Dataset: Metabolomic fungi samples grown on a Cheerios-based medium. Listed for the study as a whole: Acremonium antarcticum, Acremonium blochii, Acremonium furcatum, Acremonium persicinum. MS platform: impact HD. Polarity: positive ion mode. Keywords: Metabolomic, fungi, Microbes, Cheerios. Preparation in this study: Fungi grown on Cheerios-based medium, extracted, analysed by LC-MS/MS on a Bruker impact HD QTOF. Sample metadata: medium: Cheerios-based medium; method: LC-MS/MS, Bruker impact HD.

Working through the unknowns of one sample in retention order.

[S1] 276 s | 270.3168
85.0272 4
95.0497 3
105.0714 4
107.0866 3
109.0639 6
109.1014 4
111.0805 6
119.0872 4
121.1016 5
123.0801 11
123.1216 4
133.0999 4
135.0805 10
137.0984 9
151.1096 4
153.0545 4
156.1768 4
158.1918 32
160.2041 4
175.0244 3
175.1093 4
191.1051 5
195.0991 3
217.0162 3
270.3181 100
Tentative composition C18H40N+.

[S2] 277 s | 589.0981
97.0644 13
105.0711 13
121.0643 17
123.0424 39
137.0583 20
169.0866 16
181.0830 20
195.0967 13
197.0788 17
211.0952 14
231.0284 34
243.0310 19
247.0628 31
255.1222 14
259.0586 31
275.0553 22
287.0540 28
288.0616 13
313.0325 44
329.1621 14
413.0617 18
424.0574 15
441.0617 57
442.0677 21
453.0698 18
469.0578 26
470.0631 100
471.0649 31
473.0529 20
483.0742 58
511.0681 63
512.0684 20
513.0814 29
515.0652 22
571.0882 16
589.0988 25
Ion formula C30H21O13+; adduct and structure open. A better scan would help confirm this.

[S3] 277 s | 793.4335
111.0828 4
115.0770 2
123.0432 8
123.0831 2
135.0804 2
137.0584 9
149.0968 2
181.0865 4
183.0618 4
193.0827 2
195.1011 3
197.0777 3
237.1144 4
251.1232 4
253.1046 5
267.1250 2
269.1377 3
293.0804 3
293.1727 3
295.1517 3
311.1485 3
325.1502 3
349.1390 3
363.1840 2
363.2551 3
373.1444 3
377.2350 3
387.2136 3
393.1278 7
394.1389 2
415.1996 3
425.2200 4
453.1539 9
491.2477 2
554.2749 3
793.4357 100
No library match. Formula: undetermined. By mass alone: 115.0770 C6H11O2+.
